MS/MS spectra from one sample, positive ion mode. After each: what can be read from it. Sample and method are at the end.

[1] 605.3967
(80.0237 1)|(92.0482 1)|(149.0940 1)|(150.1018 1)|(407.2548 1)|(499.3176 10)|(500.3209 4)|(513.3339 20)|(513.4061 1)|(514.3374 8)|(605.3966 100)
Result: The ion is C40H54NaO3+. Another ion of the same compound would help confirm this. Observed at 21.3 min.

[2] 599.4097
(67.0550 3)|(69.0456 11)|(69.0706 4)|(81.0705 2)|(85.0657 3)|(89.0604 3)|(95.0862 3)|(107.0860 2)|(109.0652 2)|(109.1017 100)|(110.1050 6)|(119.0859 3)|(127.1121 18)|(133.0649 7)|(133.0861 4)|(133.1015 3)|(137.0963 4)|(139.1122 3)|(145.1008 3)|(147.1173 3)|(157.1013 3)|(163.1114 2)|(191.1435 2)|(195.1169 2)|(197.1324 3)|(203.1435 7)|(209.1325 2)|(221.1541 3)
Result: Ranked ion formulas (unconfirmed): C40H55O4+ 0.63. If right, neutral C40H54O4, [M+H]+. Assuming C40H55O4+: assigned ions: 203.1435 C14H19O+, 133.0649 C9H9O+, 127.1121 C8H15O+, 109.1017 C8H13+. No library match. Observed at 21.3 min.

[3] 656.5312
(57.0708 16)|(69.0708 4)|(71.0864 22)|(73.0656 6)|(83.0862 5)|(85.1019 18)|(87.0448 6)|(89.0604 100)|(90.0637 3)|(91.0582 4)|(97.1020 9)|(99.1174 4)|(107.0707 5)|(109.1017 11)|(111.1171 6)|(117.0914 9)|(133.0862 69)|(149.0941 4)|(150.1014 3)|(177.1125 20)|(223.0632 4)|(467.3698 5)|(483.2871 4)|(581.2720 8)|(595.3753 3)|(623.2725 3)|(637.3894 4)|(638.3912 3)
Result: Tentatively CCCCCCCCCCCCCCCCOCCOCCOCCOCCOCCOCCOCCOCCOCCO or a related isomer (C34H70O10, [M+NH4]+). Confidence 0.62. Observed at 21.3 min.
Assigned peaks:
57.0708 C4H9+
71.0864 C5H11+
73.0656 C4H9O+
83.0862 C6H11+
85.1019 C6H13+
87.0448 C4H7O2+
97.1020 C7H13+
99.1174 C7H15+
107.0707 C4H11O3+
109.1017 C8H13+
111.1171 C8H15+
117.0914 C6H13O2+
Structure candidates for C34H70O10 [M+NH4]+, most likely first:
CCCCCCCCCCCCCCCCOCCOCCOCCOCCOCCOCCOCCOCCOCCO (0.62)
not listed (0.38)

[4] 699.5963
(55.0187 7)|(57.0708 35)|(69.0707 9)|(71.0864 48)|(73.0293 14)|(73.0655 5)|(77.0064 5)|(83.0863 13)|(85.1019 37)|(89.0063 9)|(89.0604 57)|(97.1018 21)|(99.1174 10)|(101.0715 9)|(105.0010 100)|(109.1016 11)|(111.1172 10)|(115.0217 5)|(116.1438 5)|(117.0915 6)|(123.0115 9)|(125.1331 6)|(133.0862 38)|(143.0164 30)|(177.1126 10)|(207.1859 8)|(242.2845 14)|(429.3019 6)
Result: Low-mass fragments fit 125.1331 C9H17+, 117.0915 C6H13O2+, 111.1172 C8H15+, 109.1016 C8H13+, 101.0715 C4H9N2O+, 99.1174 C7H15+, 97.1018 C7H13+, 89.0604 C4H9O2+, 85.1019 C6H13+, 83.0863 C6H11+, 73.0293 C3H5O2+, 71.0864 C5H11+, 69.0707 C5H9+, 57.0708 C4H9+, 55.0187 C3H3O+. Possible markers: 89.0604 (polyethylene glycol unit). No confident formula. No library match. Observed at 21.3 min.

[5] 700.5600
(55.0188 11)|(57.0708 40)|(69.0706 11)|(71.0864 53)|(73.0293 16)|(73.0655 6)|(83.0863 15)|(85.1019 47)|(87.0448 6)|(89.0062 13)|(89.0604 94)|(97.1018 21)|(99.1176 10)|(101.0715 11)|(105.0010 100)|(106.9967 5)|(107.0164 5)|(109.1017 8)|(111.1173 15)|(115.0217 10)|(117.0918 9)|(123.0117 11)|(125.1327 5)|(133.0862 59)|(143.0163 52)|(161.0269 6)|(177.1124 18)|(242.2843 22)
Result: The ion is C36H78NO11+. Confidence 0.96. Observed at 21.3 min.
Assigned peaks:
55.0188 C3H3O+
57.0708 C4H9+
69.0706 C5H9+
71.0864 C5H11+
73.0293 C3H5O2+
73.0655 C4H9O+
83.0863 C6H11+
85.1019 C6H13+
87.0448 C4H7O2+
89.0604 C4H9O2+
97.1018 C7H13+
99.1176 C7H15+
109.1017 C8H13+
111.1173 C8H15+
117.0918 C6H13O2+
125.1327 C9H17+
133.0862 C6H13O3+
177.1124 C8H17O4+
242.2843 C16H36N+

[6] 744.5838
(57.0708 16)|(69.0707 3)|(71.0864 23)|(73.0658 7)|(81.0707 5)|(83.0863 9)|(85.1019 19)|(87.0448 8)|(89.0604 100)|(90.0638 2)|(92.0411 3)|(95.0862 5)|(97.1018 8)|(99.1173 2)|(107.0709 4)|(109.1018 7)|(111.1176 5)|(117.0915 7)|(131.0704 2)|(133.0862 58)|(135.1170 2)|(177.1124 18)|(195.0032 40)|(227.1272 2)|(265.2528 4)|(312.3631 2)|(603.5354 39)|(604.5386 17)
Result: C38H82NO12+; most likely C38H78O12 as [M+NH4]+. No structure assigned. Confidence 0.83. Observed at 21.3 min.
Assigned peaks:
57.0708 C4H9+
71.0864 C5H11+
73.0658 C4H9O+
81.0707 C6H9+
83.0863 C6H11+
85.1019 C6H13+
87.0448 C4H7O2+
89.0604 C4H9O2+
95.0862 C7H11+
97.1018 C7H13+
107.0709 C4H11O3+
109.1018 C8H13+
111.1176 C8H15+
117.0915 C6H13O2+
133.0862 C6H13O3+
177.1124 C8H17O4+
265.2528 C18H33O+
Structure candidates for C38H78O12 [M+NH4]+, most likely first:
CCCCCCCCCCCCCCCCOCCOCCOCCOCCOCCOCCOCCOCCOCCOCCOCCO (0.49)
not listed (0.51)

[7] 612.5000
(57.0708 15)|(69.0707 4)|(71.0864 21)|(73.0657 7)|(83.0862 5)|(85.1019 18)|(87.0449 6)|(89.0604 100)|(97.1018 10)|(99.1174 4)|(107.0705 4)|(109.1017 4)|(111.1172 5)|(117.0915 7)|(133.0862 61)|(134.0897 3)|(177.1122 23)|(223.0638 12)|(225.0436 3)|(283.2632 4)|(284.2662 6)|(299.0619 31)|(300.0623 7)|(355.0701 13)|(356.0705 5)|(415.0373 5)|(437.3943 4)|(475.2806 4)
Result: Low-mass fragments fit 111.1172 C8H15+, 97.1018 C7H13+, 89.0604 C4H9O2+, 87.0449 C4H7O2+, 85.1019 C6H13+, 83.0862 C6H11+, 73.0657 C4H9O+, 71.0864 C5H11+, 57.0708 C4H9+. Possible markers: 89.0604 (polyethylene glycol unit). No confident formula. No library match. Observed at 21.3 min.

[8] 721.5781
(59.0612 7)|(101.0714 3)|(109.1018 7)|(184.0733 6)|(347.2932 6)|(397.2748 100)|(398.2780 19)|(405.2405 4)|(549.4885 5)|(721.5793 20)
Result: Low-mass fragments fit 109.1018 C8H13+, 59.0612 C2H7N2+. No confident formula. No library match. Observed at 21.3 min.

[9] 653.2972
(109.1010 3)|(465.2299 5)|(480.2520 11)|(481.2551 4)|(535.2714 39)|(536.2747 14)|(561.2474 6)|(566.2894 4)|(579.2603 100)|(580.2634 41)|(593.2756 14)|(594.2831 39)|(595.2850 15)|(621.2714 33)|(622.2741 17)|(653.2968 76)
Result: C37H41N4O7+; most likely C37H40N4O7 as [M+H]+. No structure assigned. Confidence 0.77. Observed at 21.3 min.
Assigned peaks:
480.2520 C27H34N3O5+
579.2603 C34H35N4O5+
593.2756 C35H37N4O5+
621.2714 C36H37N4O6+
653.2968 C37H41N4O7+ (precursor)
Structure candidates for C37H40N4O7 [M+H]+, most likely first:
C=Cc1c2[nH]c(c1C)C=C1N=C(C(=C(O)C(=O)OC)C3=NC(=CC4=NC(=C2)C(C)=C4CC)C(C)=C3C(=O)OC)C(CCC(=O)OC)C1C (0.11)
not listed (0.89)

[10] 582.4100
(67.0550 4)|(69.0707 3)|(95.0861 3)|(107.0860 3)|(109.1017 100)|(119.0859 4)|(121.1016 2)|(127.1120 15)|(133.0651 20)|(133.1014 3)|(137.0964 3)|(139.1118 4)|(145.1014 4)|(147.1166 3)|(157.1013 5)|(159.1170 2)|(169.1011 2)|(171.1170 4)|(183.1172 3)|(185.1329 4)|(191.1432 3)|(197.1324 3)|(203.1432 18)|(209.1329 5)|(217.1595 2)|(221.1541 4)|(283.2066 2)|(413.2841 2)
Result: Low-mass fragments fit 157.1013 C12H13+, 109.1017 C8H13+. No confident formula. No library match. Observed at 21.3 min.

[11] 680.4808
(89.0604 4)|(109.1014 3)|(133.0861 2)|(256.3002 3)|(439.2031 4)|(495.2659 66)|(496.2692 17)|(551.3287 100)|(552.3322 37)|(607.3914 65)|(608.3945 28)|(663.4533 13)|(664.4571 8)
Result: Likely Tris(2,4-di-tert-butylphenyl)phosphate, CC(C)(C)c1ccc(OP(=O)(Oc2ccc(C(C)(C)C)cc2C(C)(C)C)Oc2ccc(C(C)(C)C)cc2C(C)(C)C)c(C(C)(C)C)c1 (C42H63O4P, [M+NH4]+). Confidence 0.80. Observed at 21.3 min.
Assigned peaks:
439.2031 C26H32O4P+
495.2659 C30H40O4P+
551.3287 C34H48O4P+
607.3914 C38H56O4P+
663.4533 C42H64O4P+
Structure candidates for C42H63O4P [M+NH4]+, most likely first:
Tris(2,4-di-tert-butylphenyl)phosphate, CC(C)(C)c1ccc(OP(=O)(Oc2ccc(C(C)(C)C)cc2C(C)(C)C)Oc2ccc(C(C)(C)C)cc2C(C)(C)C)c(C(C)(C)C)c1 (0.80)
not listed (0.20)

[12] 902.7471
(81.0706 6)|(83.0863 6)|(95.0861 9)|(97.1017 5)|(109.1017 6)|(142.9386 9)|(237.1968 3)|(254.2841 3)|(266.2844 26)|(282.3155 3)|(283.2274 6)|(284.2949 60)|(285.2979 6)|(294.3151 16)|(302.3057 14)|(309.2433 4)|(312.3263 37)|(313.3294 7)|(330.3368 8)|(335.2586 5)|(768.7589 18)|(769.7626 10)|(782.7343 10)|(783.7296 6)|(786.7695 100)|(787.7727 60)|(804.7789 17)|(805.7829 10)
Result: Low-mass fragments fit 109.1017 C8H13+, 97.1017 C7H13+, 95.0861 C7H11+, 83.0863 C6H11+, 81.0706 C6H9+. No confident formula. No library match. Observed at 21.3 min.

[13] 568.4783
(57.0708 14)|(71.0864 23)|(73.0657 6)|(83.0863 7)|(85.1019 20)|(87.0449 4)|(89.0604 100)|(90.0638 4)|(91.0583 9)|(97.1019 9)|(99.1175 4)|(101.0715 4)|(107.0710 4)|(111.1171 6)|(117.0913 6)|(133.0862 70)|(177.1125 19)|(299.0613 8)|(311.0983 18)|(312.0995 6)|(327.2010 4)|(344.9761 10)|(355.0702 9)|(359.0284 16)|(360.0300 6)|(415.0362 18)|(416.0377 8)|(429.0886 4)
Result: Tentatively CCCCCCCCCCCCCCCCOCCOCCOCCOCCOCCOCCOCCO or a related isomer (C30H62O8, [M+NH4]+). Confidence 0.62. Observed at 21.3 min.
Assigned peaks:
57.0708 C4H9+
71.0864 C5H11+
73.0657 C4H9O+
83.0863 C6H11+
85.1019 C6H13+
87.0449 C4H7O2+
97.1019 C7H13+
111.1171 C8H15+
117.0913 C6H13O2+
Structure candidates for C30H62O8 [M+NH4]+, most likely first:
CCCCCCCCCCCCCCCCOCCOCCOCCOCCOCCOCCOCCO (0.62)
not listed (0.38)

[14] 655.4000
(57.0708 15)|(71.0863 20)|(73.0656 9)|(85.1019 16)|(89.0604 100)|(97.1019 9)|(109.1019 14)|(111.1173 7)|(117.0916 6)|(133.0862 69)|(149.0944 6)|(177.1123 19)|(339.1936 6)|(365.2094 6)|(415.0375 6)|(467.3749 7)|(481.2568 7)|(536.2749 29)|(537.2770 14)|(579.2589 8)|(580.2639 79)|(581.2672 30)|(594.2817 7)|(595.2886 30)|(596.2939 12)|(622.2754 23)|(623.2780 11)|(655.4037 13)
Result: Low-mass fragments fit 117.0916 C6H13O2+, 111.1173 C8H15+, 109.1019 C8H13+, 97.1019 C7H13+, 89.0604 C4H9O2+, 85.1019 C6H13+, 73.0656 C4H9O+, 71.0863 C5H11+, 57.0708 C4H9+. Possible markers: 89.0604 (polyethylene glycol unit). No confident formula. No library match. Observed at 21.3 min.

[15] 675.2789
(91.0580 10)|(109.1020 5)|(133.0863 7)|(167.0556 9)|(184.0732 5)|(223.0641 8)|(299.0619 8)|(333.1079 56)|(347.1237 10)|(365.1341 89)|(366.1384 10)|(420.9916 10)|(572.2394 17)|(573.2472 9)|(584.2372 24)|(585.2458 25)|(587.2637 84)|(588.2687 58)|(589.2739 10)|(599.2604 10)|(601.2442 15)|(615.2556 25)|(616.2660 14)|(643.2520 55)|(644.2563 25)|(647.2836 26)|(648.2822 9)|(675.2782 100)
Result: C37H40N4NaO7+; most likely C37H40N4O7 as [M+Na]+. No structure assigned. Another ion of the same compound would help confirm this. Confidence 0.71. Observed at 21.3 min.
Assigned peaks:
109.1020 C8H13+
333.1079 C14H18N2NaO6+
584.2372 C31H35N3NaO7+
585.2458 C31H36N3NaO7+•
587.2637 C34H36N4NaO4+
616.2660 C35H37N4NaO5+•
647.2836 C36H40N4NaO6+
675.2782 C37H40N4NaO7+ (precursor)

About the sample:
Organism or sample type: Nostoc punctiforme
Mass spectrometer: Q Exactive
Preparation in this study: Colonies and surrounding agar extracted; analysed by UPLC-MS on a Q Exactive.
Extract: colony and surrounding agar
Genotype: wild type
Strain: ATCC 29133 (PCC 73102)
Dataset: Nostoc punctiforme ATCC 29133
